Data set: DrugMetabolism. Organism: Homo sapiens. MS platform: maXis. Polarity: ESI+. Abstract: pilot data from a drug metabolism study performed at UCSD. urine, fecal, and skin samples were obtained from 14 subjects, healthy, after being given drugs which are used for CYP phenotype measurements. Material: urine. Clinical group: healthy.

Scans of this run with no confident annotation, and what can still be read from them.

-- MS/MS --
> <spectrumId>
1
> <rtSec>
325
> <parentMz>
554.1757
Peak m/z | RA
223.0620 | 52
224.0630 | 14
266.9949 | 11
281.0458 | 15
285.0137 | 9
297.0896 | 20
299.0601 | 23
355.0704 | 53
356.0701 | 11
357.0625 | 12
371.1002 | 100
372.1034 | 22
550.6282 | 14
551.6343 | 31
Likely siloxane background ion.

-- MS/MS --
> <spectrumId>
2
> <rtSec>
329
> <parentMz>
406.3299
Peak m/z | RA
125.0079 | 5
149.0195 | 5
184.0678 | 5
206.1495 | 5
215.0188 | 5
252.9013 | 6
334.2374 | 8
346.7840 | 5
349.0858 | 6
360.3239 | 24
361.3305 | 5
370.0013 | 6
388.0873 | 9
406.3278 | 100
Ion formula probably C25H44NO3+.

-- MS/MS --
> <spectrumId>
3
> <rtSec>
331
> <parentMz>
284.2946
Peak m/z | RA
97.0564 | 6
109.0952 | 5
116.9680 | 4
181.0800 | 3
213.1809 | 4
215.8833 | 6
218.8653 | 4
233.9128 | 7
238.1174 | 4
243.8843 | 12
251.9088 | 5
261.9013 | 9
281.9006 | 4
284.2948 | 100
Ion formula probably C18H38NO+.

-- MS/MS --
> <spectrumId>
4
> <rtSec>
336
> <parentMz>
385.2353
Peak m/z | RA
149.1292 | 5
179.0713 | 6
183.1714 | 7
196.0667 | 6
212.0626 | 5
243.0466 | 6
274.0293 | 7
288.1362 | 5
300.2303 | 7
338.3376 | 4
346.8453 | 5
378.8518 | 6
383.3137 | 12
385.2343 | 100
The ion is C22H34NaO4+. This ion alone may not settle the call.

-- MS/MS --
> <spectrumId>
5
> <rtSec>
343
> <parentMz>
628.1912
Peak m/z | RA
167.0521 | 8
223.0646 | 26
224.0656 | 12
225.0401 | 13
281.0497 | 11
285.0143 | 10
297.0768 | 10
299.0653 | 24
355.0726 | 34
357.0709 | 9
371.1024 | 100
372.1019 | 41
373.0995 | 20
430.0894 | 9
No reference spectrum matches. Formula: undetermined.

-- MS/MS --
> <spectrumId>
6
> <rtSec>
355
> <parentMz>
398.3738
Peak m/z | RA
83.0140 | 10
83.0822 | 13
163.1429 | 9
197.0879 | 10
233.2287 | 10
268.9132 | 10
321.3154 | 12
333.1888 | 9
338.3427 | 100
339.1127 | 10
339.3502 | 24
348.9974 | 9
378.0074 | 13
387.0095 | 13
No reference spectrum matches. Formula candidates: C23H48N3O2+ 0.11. By mass alone: 83.0140 C4H3O2+.

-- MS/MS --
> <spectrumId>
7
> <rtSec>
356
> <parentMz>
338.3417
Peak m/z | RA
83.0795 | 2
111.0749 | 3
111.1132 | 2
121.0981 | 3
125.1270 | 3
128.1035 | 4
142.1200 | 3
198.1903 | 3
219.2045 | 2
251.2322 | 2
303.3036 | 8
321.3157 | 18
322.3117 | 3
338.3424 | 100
Probably FA 22:1 amide, C22H43NO, as [M+H]+.
Annotated peaks: 303.3036 = C22H39+ (loss of H2O + NH3); 321.3157 = C22H41O+ (loss of NH3); 322.3117 = C21H40NO+ (loss of CH4); 338.3424 = C22H44NO+ precursor

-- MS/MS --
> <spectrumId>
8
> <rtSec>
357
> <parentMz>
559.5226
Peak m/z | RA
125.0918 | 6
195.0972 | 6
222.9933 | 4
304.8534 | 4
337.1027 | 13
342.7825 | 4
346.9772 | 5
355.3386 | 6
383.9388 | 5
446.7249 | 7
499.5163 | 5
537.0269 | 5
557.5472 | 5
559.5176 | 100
Ion formula probably C34H68N2NaO2+. This ion alone may not settle the call.

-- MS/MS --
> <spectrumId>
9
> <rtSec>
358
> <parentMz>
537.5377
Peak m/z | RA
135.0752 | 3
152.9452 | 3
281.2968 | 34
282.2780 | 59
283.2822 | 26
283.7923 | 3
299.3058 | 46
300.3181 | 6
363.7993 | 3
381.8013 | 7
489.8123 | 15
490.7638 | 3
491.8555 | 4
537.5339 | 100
[M+H]+ of C34H68N2O2; a weak lead is N-[2-(hexadecanoylamino)ethyl]hexadecanamide, CCCCCCCCCCCCCCCC(=O)NCCNC(=O)CCCCCCCCCCCCCCC or something close to it. A better scan would help confirm this.
Chance of each structure for C34H68N2O2 [M+H]+: N-[2-(hexadecanoylamino)ethyl]hexadecanamide, CCCCCCCCCCCCCCCC(=O)NCCNC(=O)CCCCCCCCCCCCCCC, p=0.62; not listed, p=0.38
Annotated peaks: 281.2968 = C18H37N2+; 282.2780 = C18H36NO+; 299.3058 = C18H39N2O+; 537.5339 = C34H69N2O2+ precursor

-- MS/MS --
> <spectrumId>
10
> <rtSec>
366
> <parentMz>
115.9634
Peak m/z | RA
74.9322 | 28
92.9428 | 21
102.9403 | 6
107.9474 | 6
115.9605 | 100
Likely inorganic or metal-containing ion. A better scan would help confirm this.

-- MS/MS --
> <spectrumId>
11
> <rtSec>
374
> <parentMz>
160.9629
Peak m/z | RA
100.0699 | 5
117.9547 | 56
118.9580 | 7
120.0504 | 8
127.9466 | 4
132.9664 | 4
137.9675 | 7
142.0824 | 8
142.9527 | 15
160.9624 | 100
Likely inorganic or metal-containing ion. A better scan would help confirm this.

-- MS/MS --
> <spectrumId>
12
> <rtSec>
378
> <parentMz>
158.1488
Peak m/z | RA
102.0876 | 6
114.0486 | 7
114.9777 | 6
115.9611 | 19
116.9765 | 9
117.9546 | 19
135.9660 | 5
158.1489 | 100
Likely inorganic or metal-containing ion. A better scan would help confirm this.

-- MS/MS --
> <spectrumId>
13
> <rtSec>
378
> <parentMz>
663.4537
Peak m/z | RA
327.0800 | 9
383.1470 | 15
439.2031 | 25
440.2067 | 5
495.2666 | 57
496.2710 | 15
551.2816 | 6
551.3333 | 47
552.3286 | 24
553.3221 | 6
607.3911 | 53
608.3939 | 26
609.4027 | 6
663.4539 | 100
[M+H]+ of C42H63O4P, probably Tris(2,4-di-tert-butylphenyl)phosphate, CC(C)(C)c1ccc(OP(=O)(Oc2ccc(C(C)(C)C)cc2C(C)(C)C)Oc2ccc(C(C)(C)C)cc2C(C)(C)C)c(C(C)(C)C)c1. Class: Organic phosphoric acids and derivatives.
Chance of each structure for C42H63O4P [M+H]+: Tris(2,4-di-tert-butylphenyl)phosphate, CC(C)(C)c1ccc(OP(=O)(Oc2ccc(C(C)(C)C)cc2C(C)(C)C)Oc2ccc(C(C)(C)C)cc2C(C)(C)C)c(C(C)(C)C)c1, p=0.84; not listed, p=0.16
Annotated peaks: 439.2031 = C26H32O4P+; 495.2666 = C30H40O4P+; 607.3911 = C38H56O4P+ (loss of C4H8); 609.4027 = C38H58O4P+ (loss of C4H6); 663.4539 = C42H64O4P+ precursor

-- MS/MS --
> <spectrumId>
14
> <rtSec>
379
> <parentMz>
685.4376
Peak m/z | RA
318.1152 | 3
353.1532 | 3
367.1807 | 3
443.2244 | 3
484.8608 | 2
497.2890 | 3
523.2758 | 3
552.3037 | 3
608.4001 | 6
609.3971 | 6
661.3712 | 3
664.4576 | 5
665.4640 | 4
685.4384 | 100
The ion is C42H63NaO4P+. This ion alone may not settle the call.

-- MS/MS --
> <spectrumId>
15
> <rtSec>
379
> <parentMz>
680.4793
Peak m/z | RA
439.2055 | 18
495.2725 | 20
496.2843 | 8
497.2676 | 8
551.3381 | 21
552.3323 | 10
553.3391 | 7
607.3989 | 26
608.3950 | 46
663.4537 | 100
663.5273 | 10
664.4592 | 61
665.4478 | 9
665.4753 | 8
Tentatively Tris(2,4-di-tert-butylphenyl)phosphate, CC(C)(C)c1ccc(OP(=O)(Oc2ccc(C(C)(C)C)cc2C(C)(C)C)Oc2ccc(C(C)(C)C)cc2C(C)(C)C)c(C(C)(C)C)c1 (C42H63O4P, [M+NH4]+). A better scan would help confirm this.
Chance of each structure for C42H63O4P [M+NH4]+: Tris(2,4-di-tert-butylphenyl)phosphate, CC(C)(C)c1ccc(OP(=O)(Oc2ccc(C(C)(C)C)cc2C(C)(C)C)Oc2ccc(C(C)(C)C)cc2C(C)(C)C)c(C(C)(C)C)c1, p=0.58; not listed, p=0.42
Annotated peaks: 439.2055 = C26H32O4P+; 553.3391 = C34H50O4P+; 663.4537 = C42H64O4P+ (loss of NH3)

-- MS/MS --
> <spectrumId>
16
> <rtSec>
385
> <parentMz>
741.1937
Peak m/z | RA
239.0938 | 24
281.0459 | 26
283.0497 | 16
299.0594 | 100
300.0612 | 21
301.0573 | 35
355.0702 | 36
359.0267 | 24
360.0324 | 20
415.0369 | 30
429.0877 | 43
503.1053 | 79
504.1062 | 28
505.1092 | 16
Likely siloxane background ion.

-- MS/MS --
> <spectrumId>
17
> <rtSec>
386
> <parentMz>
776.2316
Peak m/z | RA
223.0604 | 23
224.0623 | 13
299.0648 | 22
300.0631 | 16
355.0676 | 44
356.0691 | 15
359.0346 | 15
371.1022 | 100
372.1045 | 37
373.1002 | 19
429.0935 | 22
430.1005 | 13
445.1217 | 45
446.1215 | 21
Likely siloxane background ion. A better scan would help confirm this.

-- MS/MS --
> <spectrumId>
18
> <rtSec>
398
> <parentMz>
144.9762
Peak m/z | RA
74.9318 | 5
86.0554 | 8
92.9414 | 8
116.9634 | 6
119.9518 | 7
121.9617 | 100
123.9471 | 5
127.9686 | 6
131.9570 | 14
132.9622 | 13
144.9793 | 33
Likely inorganic or metal-containing ion. A better scan would help confirm this.

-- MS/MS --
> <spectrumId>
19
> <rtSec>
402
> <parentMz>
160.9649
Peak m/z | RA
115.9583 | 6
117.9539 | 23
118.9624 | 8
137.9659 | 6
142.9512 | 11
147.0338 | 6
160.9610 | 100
Likely inorganic or metal-containing ion.

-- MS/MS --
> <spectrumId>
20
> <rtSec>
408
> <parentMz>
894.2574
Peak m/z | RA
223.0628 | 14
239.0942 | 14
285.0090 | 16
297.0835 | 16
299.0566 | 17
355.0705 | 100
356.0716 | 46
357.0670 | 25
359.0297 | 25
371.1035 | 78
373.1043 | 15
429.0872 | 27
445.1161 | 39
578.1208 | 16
Likely siloxane background ion.

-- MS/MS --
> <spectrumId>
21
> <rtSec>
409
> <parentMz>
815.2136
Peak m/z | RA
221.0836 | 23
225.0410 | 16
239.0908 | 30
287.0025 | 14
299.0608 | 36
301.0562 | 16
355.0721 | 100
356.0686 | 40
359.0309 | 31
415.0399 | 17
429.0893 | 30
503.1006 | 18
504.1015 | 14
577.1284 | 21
Likely siloxane background ion. A better scan would help confirm this.

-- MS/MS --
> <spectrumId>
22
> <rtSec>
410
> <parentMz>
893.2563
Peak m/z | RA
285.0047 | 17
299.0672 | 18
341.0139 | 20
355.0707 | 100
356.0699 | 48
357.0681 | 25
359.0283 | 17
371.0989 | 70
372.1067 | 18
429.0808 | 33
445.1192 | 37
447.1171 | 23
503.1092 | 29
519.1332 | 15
Likely siloxane background ion. A better scan would help confirm this.

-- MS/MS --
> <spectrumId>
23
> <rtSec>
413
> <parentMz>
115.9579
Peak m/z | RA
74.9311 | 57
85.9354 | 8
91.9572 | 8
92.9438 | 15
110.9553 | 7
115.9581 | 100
Likely inorganic or metal-containing ion.

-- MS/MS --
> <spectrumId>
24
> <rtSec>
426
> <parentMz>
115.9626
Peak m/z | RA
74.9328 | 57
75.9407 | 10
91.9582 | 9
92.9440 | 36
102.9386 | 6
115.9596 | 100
Likely inorganic or metal-containing ion. A better scan would help confirm this.

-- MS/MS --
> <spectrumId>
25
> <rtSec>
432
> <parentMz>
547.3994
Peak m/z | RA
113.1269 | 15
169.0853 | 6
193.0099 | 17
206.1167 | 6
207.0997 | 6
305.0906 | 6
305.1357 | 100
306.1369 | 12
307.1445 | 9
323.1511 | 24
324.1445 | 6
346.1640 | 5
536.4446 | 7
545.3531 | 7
Likely formula C33H54O6 ([M+H]+, ion C33H55O6+). Class: Benzene and substituted derivatives.
Chance of each structure for C33H54O6 [M+H]+: Tris(2-ethylhexyl)trimellitate, CCCCC(CC)COC(=O)c1ccc(C(=O)OCC(CC)CCCC)c(C(=O)OCC(CC)CCCC)c1, p=0.47; trioctyl benzene-1,2,4-tricarboxylate, CCCCCCCCOC(=O)c1ccc(C(=O)OCCCCCCCC)c(C(=O)OCCCCCCCC)c1, p=0.24; trioctan-2-yl benzene-1,2,4-tricarboxylate, CCCCCCC(C)OC(=O)c1ccc(C(=O)OC(C)CCCCCC)c(C(=O)OC(C)CCCCCC)c1, p=0.04; tris(2-methylheptyl) benzene-1,2,4-tricarboxylate, CCCCCC(C)COC(=O)c1ccc(C(=O)OCC(C)CCCCC)c(C(=O)OCC(C)CCCCC)c1, p=0.03; not listed, p=0.22
Annotated peaks: 169.0853 = C9H13O3+; 207.0997 = C12H15O3+; 305.1357 = C17H21O5+

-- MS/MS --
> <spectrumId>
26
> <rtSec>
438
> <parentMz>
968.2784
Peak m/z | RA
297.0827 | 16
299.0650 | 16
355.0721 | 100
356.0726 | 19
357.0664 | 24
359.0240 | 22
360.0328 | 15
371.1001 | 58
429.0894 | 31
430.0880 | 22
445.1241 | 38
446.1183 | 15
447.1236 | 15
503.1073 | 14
Likely siloxane background ion. A better scan would help confirm this.

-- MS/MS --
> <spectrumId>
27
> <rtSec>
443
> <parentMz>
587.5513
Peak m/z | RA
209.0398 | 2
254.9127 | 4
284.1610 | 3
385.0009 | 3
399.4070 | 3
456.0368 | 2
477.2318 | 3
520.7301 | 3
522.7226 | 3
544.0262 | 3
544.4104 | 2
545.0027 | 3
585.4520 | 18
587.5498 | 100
The ion is C36H72N2NaO2+. This ion alone may not settle the call.

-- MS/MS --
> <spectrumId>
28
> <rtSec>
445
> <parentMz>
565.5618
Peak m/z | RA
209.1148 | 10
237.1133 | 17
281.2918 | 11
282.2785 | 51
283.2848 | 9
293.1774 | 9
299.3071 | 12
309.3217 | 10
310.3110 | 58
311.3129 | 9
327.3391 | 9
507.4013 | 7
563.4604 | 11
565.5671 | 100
Likely N-[2-(hexadecanoylamino)ethyl]octadecanamide, CCCCCCCCCCCCCCCCCC(=O)NCCNC(=O)CCCCCCCCCCCCCCC or a close isomer (C36H72N2O2, [M+H]+). Class: Fatty Acyls.
Chance of each structure for C36H72N2O2 [M+H]+: N-[2-(hexadecanoylamino)ethyl]octadecanamide, CCCCCCCCCCCCCCCCCC(=O)NCCNC(=O)CCCCCCCCCCCCCCC, p=0.74; not listed, p=0.26
Annotated peaks: 281.2918 = C18H37N2+; 282.2785 = C18H36NO+; 299.3071 = C18H39N2O+; 309.3217 = C20H41N2+; 310.3110 = C20H40NO+; 327.3391 = C20H43N2O+; 565.5671 = C36H73N2O2+ precursor

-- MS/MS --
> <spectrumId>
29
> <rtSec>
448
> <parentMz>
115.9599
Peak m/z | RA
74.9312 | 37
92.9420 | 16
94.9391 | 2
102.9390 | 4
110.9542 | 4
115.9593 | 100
Likely inorganic or metal-containing ion.
